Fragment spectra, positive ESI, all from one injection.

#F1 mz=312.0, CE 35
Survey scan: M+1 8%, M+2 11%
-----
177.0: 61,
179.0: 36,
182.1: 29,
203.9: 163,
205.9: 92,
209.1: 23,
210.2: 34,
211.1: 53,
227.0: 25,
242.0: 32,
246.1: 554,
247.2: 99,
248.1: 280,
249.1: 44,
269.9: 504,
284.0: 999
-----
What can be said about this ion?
Reads as inorganic or metal-containing ion. A better scan would help confirm this. (p = 0.78). RT 3420 s.

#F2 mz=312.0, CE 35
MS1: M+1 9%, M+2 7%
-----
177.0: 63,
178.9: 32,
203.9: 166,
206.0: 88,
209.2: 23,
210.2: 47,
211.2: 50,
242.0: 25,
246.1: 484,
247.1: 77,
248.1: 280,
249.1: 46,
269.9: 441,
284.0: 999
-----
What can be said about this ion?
Reads as inorganic or metal-containing ion. A better scan would help confirm this. (p = 0.78). RT 3419 s.

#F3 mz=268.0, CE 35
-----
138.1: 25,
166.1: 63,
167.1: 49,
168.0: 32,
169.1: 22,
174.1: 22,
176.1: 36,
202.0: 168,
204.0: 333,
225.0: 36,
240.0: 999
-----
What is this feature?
Reads as inorganic or metal-containing ion. A better scan would help confirm this. (p = 0.78). RT 3416 s.

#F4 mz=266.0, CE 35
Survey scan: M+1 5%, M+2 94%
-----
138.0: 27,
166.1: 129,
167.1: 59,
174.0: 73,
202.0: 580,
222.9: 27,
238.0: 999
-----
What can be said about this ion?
Reads as inorganic or metal-containing ion. A better scan would help confirm this. (p = 0.78). RT 3420 s.

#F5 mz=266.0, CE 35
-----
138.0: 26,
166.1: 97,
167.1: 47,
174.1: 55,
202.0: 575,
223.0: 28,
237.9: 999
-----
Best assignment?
Reads as inorganic or metal-containing ion. A better scan would help confirm this. (p = 0.78). RT 3421 s.

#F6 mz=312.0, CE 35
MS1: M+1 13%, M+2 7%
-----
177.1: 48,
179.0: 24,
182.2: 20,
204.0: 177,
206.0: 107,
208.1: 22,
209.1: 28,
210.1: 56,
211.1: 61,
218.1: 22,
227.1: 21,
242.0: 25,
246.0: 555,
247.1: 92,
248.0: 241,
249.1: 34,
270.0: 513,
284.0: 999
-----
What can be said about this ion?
Reads as inorganic or metal-containing ion. A better scan would help confirm this. (p = 0.78). RT 3418 s.

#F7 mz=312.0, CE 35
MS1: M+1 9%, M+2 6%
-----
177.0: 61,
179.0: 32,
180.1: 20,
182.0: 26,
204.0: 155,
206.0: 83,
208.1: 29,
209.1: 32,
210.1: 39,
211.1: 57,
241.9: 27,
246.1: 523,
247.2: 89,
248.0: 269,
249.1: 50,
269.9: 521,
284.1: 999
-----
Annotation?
Reads as inorganic or metal-containing ion. A better scan would help confirm this. (p = 0.78). RT 3416 s.

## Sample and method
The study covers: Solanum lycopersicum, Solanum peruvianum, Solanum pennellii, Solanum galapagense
Mass spectrometer: LTQ-FT (Thermo Fisher Scientific)
Sample: organism: Solanum peruvianum; tissue: fruit; cultivar: LA3858
Title: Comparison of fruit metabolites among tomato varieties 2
